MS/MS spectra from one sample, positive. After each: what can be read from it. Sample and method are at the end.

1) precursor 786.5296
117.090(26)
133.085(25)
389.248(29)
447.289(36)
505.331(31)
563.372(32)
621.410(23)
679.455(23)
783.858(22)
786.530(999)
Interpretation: Formula: undetermined. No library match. Observed at 560 s.

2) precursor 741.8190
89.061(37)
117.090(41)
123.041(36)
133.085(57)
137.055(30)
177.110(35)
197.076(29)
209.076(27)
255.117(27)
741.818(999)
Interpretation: Fragments with one fitting formula: 89.061 C4H9O2+. Formula: undetermined. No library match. Observed at 578 s.

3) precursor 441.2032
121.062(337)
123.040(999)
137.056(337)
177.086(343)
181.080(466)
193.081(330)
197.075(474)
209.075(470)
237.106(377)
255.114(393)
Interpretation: Formula: undetermined. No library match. Observed at 588 s.

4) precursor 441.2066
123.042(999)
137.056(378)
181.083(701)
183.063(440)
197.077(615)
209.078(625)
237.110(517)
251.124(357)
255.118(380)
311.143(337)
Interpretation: C20H34NaO9+; most likely C20H34O9 as [M+Na]+. No structure assigned. A better scan would help confirm this. Observed at 628 s.

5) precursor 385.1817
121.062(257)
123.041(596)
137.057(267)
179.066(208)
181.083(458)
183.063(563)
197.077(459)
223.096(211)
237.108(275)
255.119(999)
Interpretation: Assigned ions: 255.119 C11H20NaO5+, 183.063 C7H12NaO4+, 123.041 C5H8NaO2+. Ion formula probably C17H30NaO8+. Observed at 631 s.

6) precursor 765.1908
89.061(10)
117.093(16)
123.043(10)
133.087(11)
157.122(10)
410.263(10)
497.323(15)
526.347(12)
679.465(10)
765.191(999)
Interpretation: Ion formula probably C32H38NaO20+. A better scan would help confirm this. Observed at 646 s.

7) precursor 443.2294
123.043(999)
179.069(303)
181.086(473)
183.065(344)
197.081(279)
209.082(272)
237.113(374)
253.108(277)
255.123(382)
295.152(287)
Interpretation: Candidate ion formulas, none certain: C23H31N4O5+, score 0.13. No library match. Observed at 651 s.

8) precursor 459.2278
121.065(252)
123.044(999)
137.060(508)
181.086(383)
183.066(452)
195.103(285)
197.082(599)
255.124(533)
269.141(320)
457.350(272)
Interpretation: Candidate ion formulas, none certain: C28H31N2O4+, score 0.20. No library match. Observed at 721 s.

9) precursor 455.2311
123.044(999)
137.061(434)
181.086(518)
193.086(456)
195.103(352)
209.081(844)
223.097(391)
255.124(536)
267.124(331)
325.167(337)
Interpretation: Candidate ion formulas, none certain: C23H35O9+, score 0.19. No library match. Observed at 723 s.

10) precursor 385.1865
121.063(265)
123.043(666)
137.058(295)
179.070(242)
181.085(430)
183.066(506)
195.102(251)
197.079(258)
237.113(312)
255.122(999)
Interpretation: Likely calcium adduct ion: CaC17H33N2O3S+. Observed at 728 s.

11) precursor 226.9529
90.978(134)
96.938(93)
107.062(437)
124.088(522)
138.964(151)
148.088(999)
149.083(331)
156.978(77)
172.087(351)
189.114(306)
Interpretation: Likely salt cluster ion: C3H3O6Na4+. A better scan would help confirm this. Observed at 731 s.

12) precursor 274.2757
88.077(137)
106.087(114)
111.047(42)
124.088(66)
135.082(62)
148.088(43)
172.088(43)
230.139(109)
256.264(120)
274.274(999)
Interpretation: Mass differences fit H2O to 256.264. Main product ions: 256.264 C16H34NO+, 88.077 C4H10NO+. Ion formula probably C16H36NO2+. Observed at 732 s.

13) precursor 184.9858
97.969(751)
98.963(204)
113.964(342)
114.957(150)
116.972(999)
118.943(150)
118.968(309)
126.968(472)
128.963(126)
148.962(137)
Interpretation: Likely inorganic or metal-containing ion. Observed at 738 s.

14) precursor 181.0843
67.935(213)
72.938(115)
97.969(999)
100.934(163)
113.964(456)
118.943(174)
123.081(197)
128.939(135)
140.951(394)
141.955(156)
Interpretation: Likely inorganic or metal-containing ion. Observed at 745 s.

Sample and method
Organism: Mus musculus
MS platform: maXis
Preparation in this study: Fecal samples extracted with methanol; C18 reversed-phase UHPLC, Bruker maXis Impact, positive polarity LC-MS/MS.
Material: feces
Extract: methanol
Method: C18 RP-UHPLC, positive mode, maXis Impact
Data set: SEED Mouse Fecal
